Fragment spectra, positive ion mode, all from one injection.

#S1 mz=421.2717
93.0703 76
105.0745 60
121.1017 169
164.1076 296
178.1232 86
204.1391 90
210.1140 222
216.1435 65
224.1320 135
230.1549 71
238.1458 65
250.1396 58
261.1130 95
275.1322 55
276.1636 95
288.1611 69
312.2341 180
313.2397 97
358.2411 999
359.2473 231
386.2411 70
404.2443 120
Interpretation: Best ion formula, uncertain: C23H37N2O5+. tR 3.2 min.
Peak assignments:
  93.0703 C7H9+
  121.1017 C9H13+
  164.1076 C10H14NO+
  178.1232 C11H16NO+
  204.1391 C13H18NO+
  210.1140 C11H16NO3+
  230.1549 C15H20NO+ loss of C8H17NO4
  238.1458 C13H20NO3+ loss of C10H17NO2
  261.1130 C15H17O4+ loss of C8H20N2O
  288.1611 C17H22NO3+ loss of C6H15NO2
  312.2341 C21H30NO+ loss of C2H7NO4
  358.2411 C22H32NO3+ loss of CH5NO2
  404.2443 C23H34NO5+ loss of NH3

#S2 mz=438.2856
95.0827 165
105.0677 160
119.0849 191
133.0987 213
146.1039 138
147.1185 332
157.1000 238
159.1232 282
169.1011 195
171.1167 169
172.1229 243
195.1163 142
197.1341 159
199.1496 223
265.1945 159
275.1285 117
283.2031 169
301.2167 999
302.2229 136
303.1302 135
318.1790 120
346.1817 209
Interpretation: Best ion formula, uncertain: C24H40NO6+. tR 3.5 min.
Candidates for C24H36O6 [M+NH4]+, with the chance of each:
  0.10 CC(=O)OCC1(O)CC23CCC4C(C)(COC(C)=O)C(=O)CCC4(C)C2CCC1C3
  0.90 not listed
Peak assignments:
  119.0849 C9H11+
  147.1185 C11H15+
  157.1000 C12H13+
  169.1011 C13H13+
  171.1167 C13H15+
  195.1163 C15H15+
  197.1341 C15H17+
  199.1496 C15H19+
  301.2167 C20H29O2+ loss of C4H11NO4

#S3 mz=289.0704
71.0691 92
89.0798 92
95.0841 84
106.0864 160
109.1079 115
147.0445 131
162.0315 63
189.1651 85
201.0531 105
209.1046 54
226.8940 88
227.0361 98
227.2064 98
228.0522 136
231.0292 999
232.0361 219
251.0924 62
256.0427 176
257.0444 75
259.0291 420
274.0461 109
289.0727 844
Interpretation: Best ion formula, uncertain: C15H13O6+. tR 3.2 min.
Candidates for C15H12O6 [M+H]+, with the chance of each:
  0.16 7-acetyl-4,9-dimethoxyfuro[3,2-g]chromen-5-one, COc1c2occc2c(OC)c2c(=O)cc(C(C)=O)oc12
  0.05 1,3-Dihydroxy-4,5-dimethoxyxanthone, COc1cccc2c(=O)c3c(O)cc(O)c(OC)c3oc12
  0.04 3,8-dihydroxy-1,4-dimethoxyxanthen-9-one, COc1c(O)cc(OC)c2c(=O)c3c(O)cccc3oc12
  0.75 not listed
Peak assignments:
  147.0445 C9H7O2+ loss of C6H6O4
  201.0531 C12H9O3+ loss of C3H4O3
  227.0361 C13H7O4+ loss of C2H6O2
  231.0292 C12H7O5+ loss of C3H6O
  289.0727 C15H13O6+ precursor

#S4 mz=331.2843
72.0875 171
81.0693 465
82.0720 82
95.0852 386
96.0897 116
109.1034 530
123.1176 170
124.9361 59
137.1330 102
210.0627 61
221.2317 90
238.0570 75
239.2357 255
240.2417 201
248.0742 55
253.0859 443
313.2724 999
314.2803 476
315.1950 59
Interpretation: Tentatively the lipid MG 16:0 (C19H38O4, [M+H]+). tR 4.6 min.
Peak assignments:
  81.0693 C6H9+
  95.0852 C7H11+
  123.1176 C9H15+
  137.1330 C10H17+ loss of C9H22O4
  239.2357 C16H31O+ loss of C3H8O3
  313.2724 C19H37O3+ loss of H2O

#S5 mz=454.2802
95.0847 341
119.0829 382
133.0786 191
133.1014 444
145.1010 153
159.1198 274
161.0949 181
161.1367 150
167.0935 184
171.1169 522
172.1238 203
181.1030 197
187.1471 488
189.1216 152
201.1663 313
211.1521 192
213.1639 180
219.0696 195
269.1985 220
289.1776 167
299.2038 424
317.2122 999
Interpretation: Best ion formula, uncertain: C24H40NO7+. tR 3.6 min.
Peak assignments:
  95.0847 C7H11+
  133.1014 C10H13+
  145.1010 C11H13+
  161.0949 C11H13O+
  171.1169 C13H15+
  181.1030 C14H13+
  187.1471 C14H19+
  213.1639 C16H21+
  289.1776 C18H25O3+ loss of C6H15NO4
  317.2122 C20H29O3+ loss of C4H11NO4

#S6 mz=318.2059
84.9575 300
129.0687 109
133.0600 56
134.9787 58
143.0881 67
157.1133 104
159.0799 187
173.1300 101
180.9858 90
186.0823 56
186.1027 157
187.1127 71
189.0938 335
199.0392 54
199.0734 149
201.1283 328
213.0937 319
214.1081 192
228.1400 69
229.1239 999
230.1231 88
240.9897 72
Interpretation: Best ion formula, uncertain: C19H28NO3+. tR 3.5 min.
Peak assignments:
  129.0687 C10H9+ loss of C9H19NO3
  159.0799 C11H11O+ loss of C8H17NO2
  187.1127 C13H15O+ loss of C6H13NO2
  201.1283 C14H17O+ loss of C5H11NO2
  228.1400 C15H18NO+ loss of C4H10O2
  229.1239 C15H17O2+ loss of C4H11NO

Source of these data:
Mass spectrometer: Maxis II HD Bruker q-TOF
This injection: material: (2R)-2-[(1R)-1-hydroxypentyl]-4-methyl-5-oxo-2H-furan-3-carboxylic acid; run type: standard
Title: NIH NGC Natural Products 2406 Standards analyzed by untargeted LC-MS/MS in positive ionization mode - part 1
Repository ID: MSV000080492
